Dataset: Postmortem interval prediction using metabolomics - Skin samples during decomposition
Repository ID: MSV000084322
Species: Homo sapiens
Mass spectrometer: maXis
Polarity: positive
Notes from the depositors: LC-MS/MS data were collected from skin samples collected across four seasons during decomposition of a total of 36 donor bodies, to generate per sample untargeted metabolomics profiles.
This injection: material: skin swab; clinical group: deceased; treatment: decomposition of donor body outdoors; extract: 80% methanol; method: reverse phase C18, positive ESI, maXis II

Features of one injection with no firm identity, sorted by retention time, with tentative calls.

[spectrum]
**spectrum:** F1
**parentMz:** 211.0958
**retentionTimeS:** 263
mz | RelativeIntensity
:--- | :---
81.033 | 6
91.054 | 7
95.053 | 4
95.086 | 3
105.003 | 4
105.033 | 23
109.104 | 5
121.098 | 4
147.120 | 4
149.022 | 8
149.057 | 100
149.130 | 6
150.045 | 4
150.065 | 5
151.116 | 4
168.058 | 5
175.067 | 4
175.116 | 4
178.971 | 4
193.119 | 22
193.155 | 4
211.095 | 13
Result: Best ion formula, uncertain: C11H15O4+. A better scan would help confirm this. Much of the strong signal is not assigned to this ion.

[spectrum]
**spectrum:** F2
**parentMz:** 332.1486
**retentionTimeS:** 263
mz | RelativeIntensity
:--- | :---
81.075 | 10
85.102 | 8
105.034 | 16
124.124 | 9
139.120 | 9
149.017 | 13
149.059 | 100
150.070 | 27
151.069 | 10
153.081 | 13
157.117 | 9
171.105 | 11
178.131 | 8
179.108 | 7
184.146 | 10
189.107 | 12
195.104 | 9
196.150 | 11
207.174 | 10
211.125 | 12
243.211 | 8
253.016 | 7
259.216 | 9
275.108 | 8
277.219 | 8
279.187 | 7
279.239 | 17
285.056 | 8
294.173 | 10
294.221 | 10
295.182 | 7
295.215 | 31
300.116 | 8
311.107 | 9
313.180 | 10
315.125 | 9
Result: Best ion formula, uncertain: C18H22NO5+. Much of the strong signal is not assigned to this ion.

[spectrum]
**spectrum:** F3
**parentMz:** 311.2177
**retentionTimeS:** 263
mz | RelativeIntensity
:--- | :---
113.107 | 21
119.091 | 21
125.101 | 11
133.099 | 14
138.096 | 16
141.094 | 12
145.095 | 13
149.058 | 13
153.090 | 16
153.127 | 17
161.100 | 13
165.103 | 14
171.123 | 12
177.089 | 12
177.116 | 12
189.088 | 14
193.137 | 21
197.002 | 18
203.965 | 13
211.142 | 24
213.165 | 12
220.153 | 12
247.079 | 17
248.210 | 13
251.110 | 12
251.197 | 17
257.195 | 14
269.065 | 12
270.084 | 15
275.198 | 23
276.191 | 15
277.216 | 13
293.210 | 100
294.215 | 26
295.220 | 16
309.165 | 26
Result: Best ion formula, uncertain: C18H31O4+. A better scan would help confirm this. Much of the strong signal is not assigned to this ion.

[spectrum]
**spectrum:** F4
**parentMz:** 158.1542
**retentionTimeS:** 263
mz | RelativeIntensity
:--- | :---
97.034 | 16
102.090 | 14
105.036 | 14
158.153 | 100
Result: Best ion formula, uncertain: C9H20NO+.

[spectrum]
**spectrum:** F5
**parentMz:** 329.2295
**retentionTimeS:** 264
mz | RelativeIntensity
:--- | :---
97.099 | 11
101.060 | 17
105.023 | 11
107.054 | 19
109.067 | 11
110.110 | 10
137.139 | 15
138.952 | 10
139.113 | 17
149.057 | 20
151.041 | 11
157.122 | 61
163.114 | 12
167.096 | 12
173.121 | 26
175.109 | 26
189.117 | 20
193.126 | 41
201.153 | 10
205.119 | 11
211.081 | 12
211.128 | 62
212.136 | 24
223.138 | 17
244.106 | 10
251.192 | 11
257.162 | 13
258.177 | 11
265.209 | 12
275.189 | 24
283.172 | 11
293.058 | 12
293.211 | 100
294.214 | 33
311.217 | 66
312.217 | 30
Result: Composition C18H33O5+; not identified further. A better scan would help confirm this. Much of the strong signal is not assigned to this ion.

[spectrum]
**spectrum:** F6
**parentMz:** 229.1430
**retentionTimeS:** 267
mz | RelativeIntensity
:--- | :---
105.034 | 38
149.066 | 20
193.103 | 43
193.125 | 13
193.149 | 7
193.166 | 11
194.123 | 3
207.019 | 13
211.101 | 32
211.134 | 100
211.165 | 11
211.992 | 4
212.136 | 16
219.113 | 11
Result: Best ion formula, uncertain: C12H21O4+. A better scan would help confirm this.

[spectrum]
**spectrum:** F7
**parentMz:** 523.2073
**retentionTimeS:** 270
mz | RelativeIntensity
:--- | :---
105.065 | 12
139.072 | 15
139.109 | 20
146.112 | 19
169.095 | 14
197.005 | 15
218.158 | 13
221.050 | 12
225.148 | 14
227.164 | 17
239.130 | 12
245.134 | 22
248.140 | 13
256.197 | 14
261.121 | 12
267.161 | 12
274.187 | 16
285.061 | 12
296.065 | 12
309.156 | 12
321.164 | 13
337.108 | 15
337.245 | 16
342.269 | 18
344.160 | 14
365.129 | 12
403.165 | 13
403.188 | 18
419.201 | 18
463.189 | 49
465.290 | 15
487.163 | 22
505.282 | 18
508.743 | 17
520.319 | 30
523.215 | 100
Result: Losses from the precursor: C2H4O2 to 463.189. Small ions: 105.065 C3H9N2O2+. No confident formula. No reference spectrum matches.

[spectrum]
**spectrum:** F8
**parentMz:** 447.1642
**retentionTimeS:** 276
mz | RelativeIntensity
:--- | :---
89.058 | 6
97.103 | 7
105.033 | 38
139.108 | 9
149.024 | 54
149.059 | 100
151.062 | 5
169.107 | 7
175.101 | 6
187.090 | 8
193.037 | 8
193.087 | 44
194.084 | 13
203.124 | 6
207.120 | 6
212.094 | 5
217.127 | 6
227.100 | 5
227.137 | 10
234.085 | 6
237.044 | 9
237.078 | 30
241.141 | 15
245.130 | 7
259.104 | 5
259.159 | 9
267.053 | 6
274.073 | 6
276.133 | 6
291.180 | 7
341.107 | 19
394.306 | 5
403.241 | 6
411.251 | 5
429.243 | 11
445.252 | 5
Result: C23H27O9+; most likely C23H26O9 as [M+H]+. No structure assigned. Likely class: Benzene and substituted derivatives. A better scan would help confirm this. Estimated probability 0.88.
Fragment ions: 89.058: C4H9O2+; 97.103: C7H13+; 105.033: C7H5O+; 149.024: C8H5O3+; 149.059: C9H9O2+; 193.037: C6H9O7+; 193.087: C11H13O3+; 237.078: C12H13O5+; 241.141: C13H21O4+; 259.104: C8H19O9+ loss of C15H8
Chance of each structure for C23H26O9 [M+H]+: O=C(OCCOCCOC(=O)c1ccccc1C(=O)OCCOCCO)c1ccccc1 (in silico): 0.20; not listed: 0.80

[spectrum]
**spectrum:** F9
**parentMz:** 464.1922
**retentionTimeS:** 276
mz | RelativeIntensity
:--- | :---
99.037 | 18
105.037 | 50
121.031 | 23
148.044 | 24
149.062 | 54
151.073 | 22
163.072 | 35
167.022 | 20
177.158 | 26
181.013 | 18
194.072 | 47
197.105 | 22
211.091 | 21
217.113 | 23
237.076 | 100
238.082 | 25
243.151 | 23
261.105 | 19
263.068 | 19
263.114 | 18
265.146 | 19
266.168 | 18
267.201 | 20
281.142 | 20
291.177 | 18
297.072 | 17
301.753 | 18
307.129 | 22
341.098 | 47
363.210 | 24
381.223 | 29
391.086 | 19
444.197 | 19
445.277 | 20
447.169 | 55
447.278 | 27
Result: Best ion formula, uncertain: C23H30NO9+. A better scan would help confirm this. Much of the strong signal is not assigned to this ion.

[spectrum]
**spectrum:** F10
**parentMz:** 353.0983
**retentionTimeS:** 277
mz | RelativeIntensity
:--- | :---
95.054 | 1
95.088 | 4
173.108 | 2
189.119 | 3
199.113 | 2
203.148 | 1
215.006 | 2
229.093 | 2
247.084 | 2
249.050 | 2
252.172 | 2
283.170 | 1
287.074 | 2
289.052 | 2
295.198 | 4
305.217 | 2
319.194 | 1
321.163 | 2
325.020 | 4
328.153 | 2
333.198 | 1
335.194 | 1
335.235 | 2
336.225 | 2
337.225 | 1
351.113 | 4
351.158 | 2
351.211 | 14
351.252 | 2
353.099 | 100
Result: Best ion formula, uncertain: C18H18NaO6+. Another ion of the same compound would help confirm this.

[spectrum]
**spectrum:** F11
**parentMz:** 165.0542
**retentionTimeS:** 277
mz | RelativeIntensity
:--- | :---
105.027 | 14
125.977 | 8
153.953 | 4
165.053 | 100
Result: Composition C9H9O3+; not identified further. A better scan would help confirm this.

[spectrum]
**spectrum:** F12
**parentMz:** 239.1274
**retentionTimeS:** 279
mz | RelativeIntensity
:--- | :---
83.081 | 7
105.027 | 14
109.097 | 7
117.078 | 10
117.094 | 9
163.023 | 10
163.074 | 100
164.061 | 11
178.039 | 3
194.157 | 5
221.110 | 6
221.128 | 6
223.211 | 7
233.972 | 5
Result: C13H19O4+; most likely C13H18O4 as [M+H]+. No structure assigned. A better scan would help confirm this. Estimated probability 0.93.
Fragment ions: 163.074: C10H11O2+ loss of C3H8O2
Chance of each structure for C13H18O4 [M+H]+: 1-(2-hydroxypropoxy)propan-2-yl benzoate, CC(O)COCC(C)OC(=O)c1ccccc1: 0.30; 3-(3-hydroxypropoxy)propyl benzoate, O=C(OCCCOCCCO)c1ccccc1: 0.11; 2-(2-hydroxypropoxy)propyl benzoate, CC(O)COC(C)COC(=O)c1ccccc1: 0.05; 1-(1-hydroxypropan-2-yloxy)propan-2-yl benzoate, CC(CO)OCC(C)OC(=O)c1ccccc1: 0.05; 2-(1-hydroxypropan-2-yloxy)propyl benzoate, CC(CO)OC(C)COC(=O)c1ccccc1: 0.03; not listed: 0.46

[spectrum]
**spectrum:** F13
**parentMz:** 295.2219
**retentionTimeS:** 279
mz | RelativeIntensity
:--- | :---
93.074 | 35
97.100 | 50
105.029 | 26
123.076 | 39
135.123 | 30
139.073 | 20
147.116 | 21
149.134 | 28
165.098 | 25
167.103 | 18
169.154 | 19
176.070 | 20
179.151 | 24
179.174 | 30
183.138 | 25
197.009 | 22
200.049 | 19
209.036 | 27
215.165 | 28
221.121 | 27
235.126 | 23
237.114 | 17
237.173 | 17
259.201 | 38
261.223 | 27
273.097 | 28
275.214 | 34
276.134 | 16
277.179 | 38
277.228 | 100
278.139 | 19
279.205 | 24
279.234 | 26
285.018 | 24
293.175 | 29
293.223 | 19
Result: Losses from the precursor: 2 H2O to 259.201. Small ions: 97.100 C7H13+. No confident formula. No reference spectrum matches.

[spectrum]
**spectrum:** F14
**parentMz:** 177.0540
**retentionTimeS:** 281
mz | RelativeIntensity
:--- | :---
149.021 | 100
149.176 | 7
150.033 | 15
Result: Composition C10H9O3+; not identified further. A better scan would help confirm this. Much of the strong signal is not assigned to this ion.

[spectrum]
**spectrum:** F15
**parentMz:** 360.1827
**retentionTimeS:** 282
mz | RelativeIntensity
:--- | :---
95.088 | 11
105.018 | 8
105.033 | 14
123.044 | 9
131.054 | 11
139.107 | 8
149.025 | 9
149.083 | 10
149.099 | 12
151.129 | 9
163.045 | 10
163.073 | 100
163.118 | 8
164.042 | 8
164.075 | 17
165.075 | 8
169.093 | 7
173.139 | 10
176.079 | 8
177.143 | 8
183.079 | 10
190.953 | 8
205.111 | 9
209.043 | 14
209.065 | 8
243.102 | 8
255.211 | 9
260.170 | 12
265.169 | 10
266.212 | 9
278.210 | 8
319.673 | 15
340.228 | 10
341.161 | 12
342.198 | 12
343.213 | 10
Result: Best ion formula, uncertain: C20H26NO5+. A better scan would help confirm this. Much of the strong signal is not assigned to this ion.
